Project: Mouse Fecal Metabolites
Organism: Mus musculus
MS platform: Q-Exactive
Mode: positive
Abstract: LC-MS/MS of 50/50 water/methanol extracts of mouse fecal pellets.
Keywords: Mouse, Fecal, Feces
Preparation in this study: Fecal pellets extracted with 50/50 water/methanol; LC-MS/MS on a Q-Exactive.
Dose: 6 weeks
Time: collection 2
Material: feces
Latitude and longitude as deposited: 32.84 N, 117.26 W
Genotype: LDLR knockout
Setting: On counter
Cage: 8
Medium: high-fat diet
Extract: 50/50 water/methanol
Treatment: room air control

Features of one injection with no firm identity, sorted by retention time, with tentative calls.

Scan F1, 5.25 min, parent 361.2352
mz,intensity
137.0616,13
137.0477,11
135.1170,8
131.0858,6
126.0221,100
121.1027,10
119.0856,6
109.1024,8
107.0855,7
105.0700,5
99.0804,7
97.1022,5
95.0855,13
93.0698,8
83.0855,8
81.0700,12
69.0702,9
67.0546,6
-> Ion formula probably C20H34NaO4+. A better scan would help confirm this. Much of the strong signal is not assigned to this ion.

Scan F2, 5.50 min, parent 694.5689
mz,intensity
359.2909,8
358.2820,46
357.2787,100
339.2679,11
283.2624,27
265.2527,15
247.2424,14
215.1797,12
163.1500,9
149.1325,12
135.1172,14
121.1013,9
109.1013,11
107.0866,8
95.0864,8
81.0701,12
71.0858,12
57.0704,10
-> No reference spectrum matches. No formula scored well. Fragments with one fitting formula: 149.1325 C11H17+, 135.1172 C10H15+, 121.1013 C9H13+, 109.1013 C8H13+, 107.0866 C8H11+, 95.0864 C7H11+, 81.0701 C6H9+, 71.0858 C5H11+, 57.0704 C4H9+.

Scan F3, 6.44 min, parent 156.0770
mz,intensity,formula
140.1185,10,
139.1232,11,
138.1027,13,
114.1027,24,
113.1073,8,
112.1122,9,
112.0882,11,
111.0918,18,
110.0714,100,C5H8N3+
98.0964,17,
97.0761,19,C5H9N2+
87.0917,7,
87.0553,13,C3H7N2O+
85.0761,7,C4H9N2+
72.0811,11,C4H10N+
70.0654,14,C4H8N+
69.0450,30,C3H5N2+
59.0609,6,C2H7N2+
-> [M+H]+ of C6H9N3O2; best candidate, uncertain: histidine, NC(Cc1c[nH]cn1)C(=O)O. Estimated probability 0.63.
Structure candidates for C6H9N3O2 [M+H]+, most likely first: histidine, NC(Cc1c[nH]cn1)C(=O)O, p=63%; other, p=37%

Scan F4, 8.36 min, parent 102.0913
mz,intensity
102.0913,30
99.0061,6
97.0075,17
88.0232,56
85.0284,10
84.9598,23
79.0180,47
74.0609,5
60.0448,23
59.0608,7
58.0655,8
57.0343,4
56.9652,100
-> Ion formula probably C5H12NO+. Much of the strong signal is not assigned to this ion.
